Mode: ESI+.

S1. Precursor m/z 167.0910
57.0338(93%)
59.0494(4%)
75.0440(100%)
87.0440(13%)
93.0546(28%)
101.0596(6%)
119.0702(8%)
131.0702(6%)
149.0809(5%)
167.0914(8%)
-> Likely Diglycerol, OCC(O)COCC(O)CO (C6H14O5, [M+H]+). Eluted at 42 s.
Candidates for C6H14O5 [M+H]+, with the chance of each: Diglycerol, OCC(O)COCC(O)CO (0.74); none of these (0.26)
Annotated peaks: 57.0338: C3H5O+; 75.0440: C3H7O2+ (loss of C3H8O3); 87.0440: C4H7O2+ (loss of C2H8O3); 93.0546: C3H9O3+ (loss of C3H6O2); 101.0596: C5H9O2+ (loss of CH6O3); 119.0702: C5H11O3+ (loss of CH4O2); 131.0702: C6H11O3+ (loss of 2 H2O); 149.0809: C6H13O4+ (loss of H2O); 167.0914: C6H15O5+ (precursor)

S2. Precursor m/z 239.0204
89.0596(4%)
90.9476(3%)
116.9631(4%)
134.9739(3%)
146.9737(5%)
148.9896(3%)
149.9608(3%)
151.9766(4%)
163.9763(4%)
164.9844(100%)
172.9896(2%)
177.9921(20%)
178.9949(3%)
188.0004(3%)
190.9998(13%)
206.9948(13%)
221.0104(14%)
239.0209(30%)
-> Likely iron adduct ion: FeC6H15O6+. Eluted at 56 s.

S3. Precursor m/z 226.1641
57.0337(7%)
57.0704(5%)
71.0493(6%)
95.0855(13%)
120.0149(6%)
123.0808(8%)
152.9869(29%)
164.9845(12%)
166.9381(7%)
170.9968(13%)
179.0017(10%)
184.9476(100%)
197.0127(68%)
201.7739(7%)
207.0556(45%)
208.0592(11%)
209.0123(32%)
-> By mass alone: 95.0855 C7H11+, 57.0704 C4H9+. No formula scored well. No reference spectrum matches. Eluted at 51 s.

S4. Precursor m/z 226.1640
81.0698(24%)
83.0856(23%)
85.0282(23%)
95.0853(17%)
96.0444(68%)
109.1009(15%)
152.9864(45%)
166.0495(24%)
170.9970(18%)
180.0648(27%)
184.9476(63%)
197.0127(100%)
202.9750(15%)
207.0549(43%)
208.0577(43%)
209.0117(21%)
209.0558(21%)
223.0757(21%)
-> By mass alone: 109.1009 C8H13+, 95.0853 C7H11+, 83.0856 C6H11+, 81.0698 C6H9+. No formula scored well. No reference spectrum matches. Eluted at 56 s.

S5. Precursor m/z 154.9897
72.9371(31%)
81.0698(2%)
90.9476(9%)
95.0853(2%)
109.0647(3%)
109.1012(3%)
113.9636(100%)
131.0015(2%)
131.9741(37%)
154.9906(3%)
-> Likely inorganic or metal-containing ion. Eluted at 59 s.

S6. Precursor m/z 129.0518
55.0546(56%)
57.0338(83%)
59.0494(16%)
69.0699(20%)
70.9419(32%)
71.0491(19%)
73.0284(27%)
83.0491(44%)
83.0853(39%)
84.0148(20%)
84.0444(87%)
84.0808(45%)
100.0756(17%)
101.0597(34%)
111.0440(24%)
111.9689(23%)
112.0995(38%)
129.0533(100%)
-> By mass alone: 84.0444 C4H6NO+, 73.0284 C3H5O2+, 59.0494 C3H7O+, 57.0338 C3H5O+. No formula scored well. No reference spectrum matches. Eluted at 62 s.

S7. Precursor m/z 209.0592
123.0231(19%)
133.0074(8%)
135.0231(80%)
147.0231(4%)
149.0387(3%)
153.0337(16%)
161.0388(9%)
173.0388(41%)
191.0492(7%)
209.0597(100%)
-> Likely calcium adduct ion: CaC8H13N2O2+. This scan alone may not settle the call. Eluted at 46 s.

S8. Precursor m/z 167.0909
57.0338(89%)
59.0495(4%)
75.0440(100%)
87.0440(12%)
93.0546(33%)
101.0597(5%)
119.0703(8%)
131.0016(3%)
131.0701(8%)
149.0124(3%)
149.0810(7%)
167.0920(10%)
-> Likely Diglycerol, OCC(O)COCC(O)CO (C6H14O5, [M+H]+). Eluted at 53 s.
Candidates for C6H14O5 [M+H]+, with the chance of each: Diglycerol, OCC(O)COCC(O)CO (0.74); none of these (0.26)
Annotated peaks: 57.0338: C3H5O+; 75.0440: C3H7O2+ (loss of C3H8O3); 87.0440: C4H7O2+ (loss of C2H8O3); 93.0546: C3H9O3+ (loss of C3H6O2); 101.0597: C5H9O2+ (loss of CH6O3); 119.0703: C5H11O3+ (loss of CH4O2); 131.0701: C6H11O3+ (loss of 2 H2O); 149.0810: C6H13O4+ (loss of H2O); 167.0920: C6H15O5+ (precursor)

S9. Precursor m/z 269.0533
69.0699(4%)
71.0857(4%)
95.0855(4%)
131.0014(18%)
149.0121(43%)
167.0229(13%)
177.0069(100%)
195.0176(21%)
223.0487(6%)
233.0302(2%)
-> Likely metal adduct ion. Eluted at 62 s.

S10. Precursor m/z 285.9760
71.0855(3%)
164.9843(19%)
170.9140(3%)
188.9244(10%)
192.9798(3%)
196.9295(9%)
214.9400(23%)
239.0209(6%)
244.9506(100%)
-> Likely inorganic or metal-containing ion. Eluted at 49 s.

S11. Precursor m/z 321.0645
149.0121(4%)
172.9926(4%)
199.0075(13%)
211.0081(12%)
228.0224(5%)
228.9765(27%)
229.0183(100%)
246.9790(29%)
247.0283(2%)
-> Candidate ion formulas, none certain: C13H13N4O4S+ 0.12. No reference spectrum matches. Eluted at 59 s.

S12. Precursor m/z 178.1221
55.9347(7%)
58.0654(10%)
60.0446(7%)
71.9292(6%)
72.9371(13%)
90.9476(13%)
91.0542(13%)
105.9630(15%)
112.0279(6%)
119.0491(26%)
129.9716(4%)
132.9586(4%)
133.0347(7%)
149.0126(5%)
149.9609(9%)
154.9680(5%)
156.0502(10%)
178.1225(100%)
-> Ion C11H16NO+, likely [M+H]+ of C11H15NO; structure open. Eluted at 59 s.

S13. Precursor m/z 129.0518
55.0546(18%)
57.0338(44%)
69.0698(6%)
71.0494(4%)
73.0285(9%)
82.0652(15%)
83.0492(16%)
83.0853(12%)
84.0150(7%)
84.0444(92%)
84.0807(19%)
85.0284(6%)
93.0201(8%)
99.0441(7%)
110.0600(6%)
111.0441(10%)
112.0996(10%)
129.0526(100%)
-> By mass alone: 85.0284 C4H5O2+, 84.0444 C4H6NO+, 73.0285 C3H5O2+, 57.0338 C3H5O+. No formula scored well. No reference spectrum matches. Eluted at 56 s.

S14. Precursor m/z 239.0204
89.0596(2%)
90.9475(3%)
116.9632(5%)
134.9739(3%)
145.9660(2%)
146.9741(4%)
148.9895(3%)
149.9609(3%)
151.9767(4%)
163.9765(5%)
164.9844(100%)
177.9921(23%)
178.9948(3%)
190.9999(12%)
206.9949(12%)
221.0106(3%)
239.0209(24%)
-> Likely iron adduct ion: FeC6H15O6+. Eluted at 50 s.

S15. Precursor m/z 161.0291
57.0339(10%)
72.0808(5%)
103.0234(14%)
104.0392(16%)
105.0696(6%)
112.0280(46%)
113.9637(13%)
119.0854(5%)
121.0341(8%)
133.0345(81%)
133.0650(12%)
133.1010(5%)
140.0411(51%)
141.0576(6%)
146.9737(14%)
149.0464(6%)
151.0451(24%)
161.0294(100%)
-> Likely magnesium adduct ion: MgC5H8NO2Na+. Eluted at 53 s.

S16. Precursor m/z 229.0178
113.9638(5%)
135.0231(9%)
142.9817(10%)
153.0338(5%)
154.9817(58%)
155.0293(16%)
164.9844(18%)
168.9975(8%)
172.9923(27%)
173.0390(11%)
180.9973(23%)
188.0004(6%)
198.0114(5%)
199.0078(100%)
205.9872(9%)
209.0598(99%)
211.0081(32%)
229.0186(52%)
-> Precursor loses H2O to 211.0081, CH2O to 199.0078. No formula scored well. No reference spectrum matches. Eluted at 58 s.

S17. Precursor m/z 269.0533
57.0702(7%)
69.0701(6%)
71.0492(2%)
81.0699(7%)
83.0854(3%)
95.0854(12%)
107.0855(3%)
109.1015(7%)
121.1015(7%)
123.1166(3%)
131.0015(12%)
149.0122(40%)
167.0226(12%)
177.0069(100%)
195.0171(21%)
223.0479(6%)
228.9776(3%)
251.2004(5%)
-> Likely metal adduct ion. Eluted at 50 s.

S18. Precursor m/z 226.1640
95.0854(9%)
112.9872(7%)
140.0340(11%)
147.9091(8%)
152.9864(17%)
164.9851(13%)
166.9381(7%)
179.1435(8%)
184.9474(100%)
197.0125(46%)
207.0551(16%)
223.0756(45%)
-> By mass alone: 95.0854 C7H11+. No formula scored well. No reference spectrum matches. Eluted at 62 s.

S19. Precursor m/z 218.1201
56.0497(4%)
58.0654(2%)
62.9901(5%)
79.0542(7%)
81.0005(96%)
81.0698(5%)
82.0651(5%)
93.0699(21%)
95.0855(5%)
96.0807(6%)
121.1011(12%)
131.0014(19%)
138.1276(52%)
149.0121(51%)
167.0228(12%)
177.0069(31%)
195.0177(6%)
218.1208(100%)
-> Tentative composition C10H20NO2S+. Eluted at 60 s.
Candidates for C10H19NO2S [M+H]+, with the chance of each: 9-methylsulfonylnonanenitrile, CS(=O)(=O)CCCCCCCCC#N (0.44); none of these (0.56)
Annotated peaks: 62.9901: CH3OS+; 79.0542: C6H7+; 81.0005: CH5O2S+; 81.0698: C6H9+; 82.0651: C5H8N+; 93.0699: C7H9+; 95.0855: C7H11+; 96.0807: C6H10N+; 121.1011: C9H13+ (loss of CH7NO2S); 138.1276: C9H16N+ (loss of CH4O2S); 218.1208: C10H20NO2S+ (precursor)

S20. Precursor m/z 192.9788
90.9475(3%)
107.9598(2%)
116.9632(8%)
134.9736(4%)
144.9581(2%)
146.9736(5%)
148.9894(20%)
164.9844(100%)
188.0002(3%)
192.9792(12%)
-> Likely inorganic or metal-containing ion. Eluted at 61 s.

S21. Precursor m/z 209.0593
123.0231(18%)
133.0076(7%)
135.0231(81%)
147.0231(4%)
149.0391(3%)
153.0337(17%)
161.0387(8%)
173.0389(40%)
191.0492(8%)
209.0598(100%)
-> Likely calcium adduct ion: CaC8H13N2O2+. This scan alone may not settle the call. Eluted at 52 s.

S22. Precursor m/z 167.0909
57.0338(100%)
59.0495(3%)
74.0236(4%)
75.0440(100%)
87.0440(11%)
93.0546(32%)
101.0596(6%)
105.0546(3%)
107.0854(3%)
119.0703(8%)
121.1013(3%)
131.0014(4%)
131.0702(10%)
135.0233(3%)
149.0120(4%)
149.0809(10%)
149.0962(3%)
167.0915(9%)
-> Likely Diglycerol, OCC(O)COCC(O)CO (C6H14O5, [M+H]+). Eluted at 47 s.
Candidates for C6H14O5 [M+H]+, with the chance of each: Diglycerol, OCC(O)COCC(O)CO (0.75); none of these (0.25)
Annotated peaks: 57.0338: C3H5O+; 75.0440: C3H7O2+ (loss of C3H8O3); 87.0440: C4H7O2+ (loss of C2H8O3); 93.0546: C3H9O3+ (loss of C3H6O2); 101.0596: C5H9O2+ (loss of CH6O3); 119.0703: C5H11O3+ (loss of CH4O2); 131.0702: C6H11O3+ (loss of 2 H2O); 149.0809: C6H13O4+ (loss of H2O); 167.0915: C6H15O5+ (precursor)

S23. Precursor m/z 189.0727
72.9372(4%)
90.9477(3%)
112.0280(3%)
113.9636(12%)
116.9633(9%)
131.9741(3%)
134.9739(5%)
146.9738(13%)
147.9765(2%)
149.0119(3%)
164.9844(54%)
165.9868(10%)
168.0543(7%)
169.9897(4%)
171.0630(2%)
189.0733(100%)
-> Composition C6H14NaO5+; not identified further. This ion alone may not settle the call. Eluted at 58 s.

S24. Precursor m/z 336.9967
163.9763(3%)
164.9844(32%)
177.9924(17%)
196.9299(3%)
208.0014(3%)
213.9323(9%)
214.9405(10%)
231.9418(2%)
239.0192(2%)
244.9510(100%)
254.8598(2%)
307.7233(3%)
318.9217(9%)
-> Likely inorganic or metal-containing ion. Eluted at 54 s.

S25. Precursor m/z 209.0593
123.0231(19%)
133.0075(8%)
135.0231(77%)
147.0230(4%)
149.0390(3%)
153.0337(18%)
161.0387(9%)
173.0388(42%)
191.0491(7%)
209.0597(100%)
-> Likely calcium adduct ion: CaC8H13N2O2+. This scan alone may not settle the call. Eluted at 58 s.

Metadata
Species: Equus asinus
Instrument: Q Exactive
Sample: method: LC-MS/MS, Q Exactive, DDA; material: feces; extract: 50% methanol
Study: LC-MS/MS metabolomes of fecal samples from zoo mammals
Keywords: Feces
MassIVE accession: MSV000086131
